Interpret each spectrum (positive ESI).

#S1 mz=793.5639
81.0704 19 C6H9+, 87.0453 14, 89.0602 55 C4H9O2+, 93.0708 9 C7H9+, 95.0168 6, 95.0868 16, 107.0867 12, 109.0658 5 C7H9O+, 109.1027 16, 119.0865 5 C9H11+, 133.0860 31 C6H13O3+, 147.0485 10, 147.1180 5, 149.0976 10, 307.2625 23 C20H35O2+, 793.5635 999 C40H82NaO13+ precursor
Result: Tentatively CCCCCCCCCCCCCCCCOCCOCCOCCOCCOCCOCCOCCOCCOCCOCCOCCOCCO or a related isomer (C40H82O13, [M+Na]+). Another ion of the same compound would help confirm this. Confidence 0.51. Retention 5.8 min.

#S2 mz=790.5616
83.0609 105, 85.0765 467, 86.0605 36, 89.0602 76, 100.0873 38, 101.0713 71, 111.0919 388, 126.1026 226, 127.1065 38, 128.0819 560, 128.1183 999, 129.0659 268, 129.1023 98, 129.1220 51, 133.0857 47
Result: By mass alone: 129.1023 C6H13N2O+, 129.0659 C5H9N2O2+, 128.1183 C6H14N3+, 128.0819 C5H10N3O+, 126.1026 C6H12N3+, 111.0919 C6H11N2+, 101.0713 C4H9N2O+, 89.0602 C4H9O2+, 85.0765 C4H9N2+, 83.0609 C4H7N2+. No formula scored well. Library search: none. Retention 6.1 min.

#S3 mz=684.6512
79.0553 46, 83.0869 77, 86.0612 99, 87.0926 49, 89.0611 238, 95.0813 43, 95.0870 179, 97.0737 41, 97.1023 65, 107.0868 64, 117.0923 72, 121.1016 43 C9H13+, 133.0872 184, 135.1194 42, 252.9249 46, 264.2679 638 C18H34N+, 265.2762 88, 268.2650 54, 270.2804 56, 282.2787 881 C18H36NO+, 283.2870 105, 300.2892 301 C18H38NO2+, 301.2949 59, 341.2709 104, 648.6367 236, 649.6472 80, 666.6387 999 C42H84NO4+ loss of H2O, 667.6412 477, 668.6573 54
Result: Ion C42H86NO5+, likely [M+H]+ of C42H85NO5; structure open. Confidence 0.96. Retention 6.4 min.

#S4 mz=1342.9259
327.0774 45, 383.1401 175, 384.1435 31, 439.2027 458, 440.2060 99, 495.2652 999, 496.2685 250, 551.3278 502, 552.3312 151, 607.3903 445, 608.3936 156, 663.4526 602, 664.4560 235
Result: Best ion formula, uncertain: C84H130NO8P2+. Another ion of the same compound would help confirm this. Much of the strong signal is not assigned to this ion. Retention 6.1 min.

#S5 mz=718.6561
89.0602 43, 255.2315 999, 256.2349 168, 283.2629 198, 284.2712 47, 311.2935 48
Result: Candidate ion formulas, none certain: C42H88NO7+ 0.28. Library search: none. Retention 6.7 min.

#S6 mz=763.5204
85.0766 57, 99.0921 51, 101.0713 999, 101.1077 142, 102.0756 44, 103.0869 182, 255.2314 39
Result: By mass alone: 103.0869 C4H11N2O+, 101.1077 C5H13N2+, 101.0713 C4H9N2O+, 99.0921 C5H11N2+, 85.0766 C4H9N2+. No formula scored well. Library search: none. Retention 6.0 min.

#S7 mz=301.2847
89.0246 60, 240.2091 59, 240.2318 999 C15H30NO+ loss of C2H7NO, 241.2355 225, 301.2842 134 C17H37N2O2+ precursor
Result: [M+H]+ of C17H36N2O2; probably lauramidopropyl dimethylamine oxide, CCCCCCCCCCCC(=O)NCCC[N+](C)(C)[O-] or a near isomer. Confidence 0.74. Retention 6.7 min.
Candidates for C17H36N2O2 [M+H]+, with the chance of each: lauramidopropyl dimethylamine oxide, CCCCCCCCCCCC(=O)NCCC[N+](C)(C)[O-] 0.74 | other 0.26

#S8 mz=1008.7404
83.0863 34, 85.1017 135 C6H13+, 87.0445 187 C4H7O2+, 89.0602 999 C4H9O2+, 90.0635 36, 97.1014 57 C7H13+, 111.1171 32, 117.0912 103 C6H13O2+, 131.0703 50 C6H11O3+, 133.0859 481 C6H13O3+, 177.1119 146 C8H17O4+, 313.3089 38
Result: Tentatively CCCCCCCCCCCCCCCCOCCOCCOCCOCCOCCOCCOCCOCCOCCOCCOCCOCCOCCOCCOCCOCCOCCO or a related isomer (C50H102O18, [M+NH4]+). Confidence 0.56. Retention 5.9 min.
Candidates for C50H102O18 [M+NH4]+, with the chance of each: CCCCCCCCCCCCCCCCOCCOCCOCCOCCOCCOCCOCCOCCOCCOCCOCCOCCOCCOCCOCCOCCOCCO 0.56 | other 0.44

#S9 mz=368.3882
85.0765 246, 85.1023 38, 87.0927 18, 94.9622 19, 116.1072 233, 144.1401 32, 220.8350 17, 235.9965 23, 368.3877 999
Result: Best ion formula, uncertain: C24H50NO+. Retention 6.9 min.

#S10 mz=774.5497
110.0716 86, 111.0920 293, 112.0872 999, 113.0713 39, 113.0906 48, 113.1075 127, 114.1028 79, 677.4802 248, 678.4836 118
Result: By mass alone: 114.1028 C5H12N3+, 113.1075 C6H13N2+, 112.0872 C5H10N3+, 111.0920 C6H11N2+, 110.0716 C5H8N3+. No formula scored well. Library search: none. Retention 6.1 min.

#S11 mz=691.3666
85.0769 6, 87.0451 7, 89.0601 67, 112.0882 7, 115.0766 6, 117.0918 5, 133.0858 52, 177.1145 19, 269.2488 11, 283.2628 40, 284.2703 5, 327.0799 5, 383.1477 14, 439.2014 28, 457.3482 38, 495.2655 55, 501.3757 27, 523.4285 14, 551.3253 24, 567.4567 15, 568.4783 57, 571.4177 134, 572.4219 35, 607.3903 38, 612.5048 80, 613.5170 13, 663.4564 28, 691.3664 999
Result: By mass alone: 133.0858 C6H13O3+, 89.0601 C4H9O2+. Possible markers: 133.0858 (polyethylene glycol unit), 89.0601 (polyethylene glycol unit). No formula scored well. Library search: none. Retention 6.1 min.

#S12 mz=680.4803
89.0602 39, 327.0772 137 C18H16O4P+, 383.1399 340 C22H24O4P+, 384.1432 88, 439.2027 608 C26H32O4P+, 440.2058 197, 495.2651 999 C30H40O4P+, 496.2685 379, 497.2711 41, 551.3276 492 C34H48O4P+, 552.3311 203, 607.3903 480 C38H56O4P+ loss of C4H11N, 608.3935 244, 609.3962 36, 663.4525 301 C42H64O4P+ loss of NH3, 664.4559 190
Result: Likely Tris(2,4-di-tert-butylphenyl)phosphate, CC(C)(C)c1ccc(OP(=O)(Oc2ccc(C(C)(C)C)cc2C(C)(C)C)Oc2ccc(C(C)(C)C)cc2C(C)(C)C)c(C(C)(C)C)c1 (C42H63O4P, [M+NH4]+). Confidence 0.86. Retention 6.0 min.
Candidates for C42H63O4P [M+NH4]+, with the chance of each: Tris(2,4-di-tert-butylphenyl)phosphate, CC(C)(C)c1ccc(OP(=O)(Oc2ccc(C(C)(C)C)cc2C(C)(C)C)Oc2ccc(C(C)(C)C)cc2C(C)(C)C)c(C(C)(C)C)c1 0.86 | other 0.14

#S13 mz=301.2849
240.2319 999 C15H30NO+ loss of C2H7NO, 241.2352 202, 301.2844 119 C17H37N2O2+ precursor
Result: [M+H]+ of C17H36N2O2; probably lauramidopropyl dimethylamine oxide, CCCCCCCCCCCC(=O)NCCC[N+](C)(C)[O-] or a near isomer. Confidence 0.76. Retention 5.7 min.
Candidates for C17H36N2O2 [M+H]+, with the chance of each: lauramidopropyl dimethylamine oxide, CCCCCCCCCCCC(=O)NCCC[N+](C)(C)[O-] 0.76 | other 0.24

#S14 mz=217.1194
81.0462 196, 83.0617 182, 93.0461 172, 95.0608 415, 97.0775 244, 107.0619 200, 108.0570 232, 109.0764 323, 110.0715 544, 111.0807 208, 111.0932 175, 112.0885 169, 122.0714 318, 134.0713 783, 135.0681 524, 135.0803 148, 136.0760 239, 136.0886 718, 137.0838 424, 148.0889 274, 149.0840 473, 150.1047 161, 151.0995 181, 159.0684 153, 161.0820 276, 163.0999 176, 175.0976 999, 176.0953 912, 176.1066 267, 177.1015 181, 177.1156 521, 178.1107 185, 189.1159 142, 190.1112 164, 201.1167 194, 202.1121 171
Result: By mass alone: 161.0820 C8H9N4+, 135.0803 C9H11O+, 134.0713 C7H8N3+, 122.0714 C6H8N3+, 111.0807 C7H11O+, 110.0715 C5H8N3+, 109.0764 C6H9N2+, 95.0608 C5H7N2+. Possible markers: 110.0715 (histidine immonium). No formula scored well. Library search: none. Retention 6.8 min.

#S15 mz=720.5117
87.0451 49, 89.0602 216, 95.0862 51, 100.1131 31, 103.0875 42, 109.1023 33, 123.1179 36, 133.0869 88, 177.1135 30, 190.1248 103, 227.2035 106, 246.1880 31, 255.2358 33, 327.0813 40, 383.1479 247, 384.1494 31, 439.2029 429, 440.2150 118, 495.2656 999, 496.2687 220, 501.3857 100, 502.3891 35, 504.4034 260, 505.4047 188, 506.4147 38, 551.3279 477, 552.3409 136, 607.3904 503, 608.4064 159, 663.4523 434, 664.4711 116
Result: By mass alone: 95.0862 C7H11+, 89.0602 C4H9O2+. Possible markers: 89.0602 (polyethylene glycol unit). No formula scored well. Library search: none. Retention 6.0 min.

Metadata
Organism: Homo sapiens
Acquired on: Q Exactive
Preparation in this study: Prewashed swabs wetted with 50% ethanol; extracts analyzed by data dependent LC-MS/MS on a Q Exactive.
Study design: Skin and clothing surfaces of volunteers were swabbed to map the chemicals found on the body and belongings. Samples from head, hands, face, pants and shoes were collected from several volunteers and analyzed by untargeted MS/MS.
Material: skin and surface swab
Extract: 50% ethanol swab
Study: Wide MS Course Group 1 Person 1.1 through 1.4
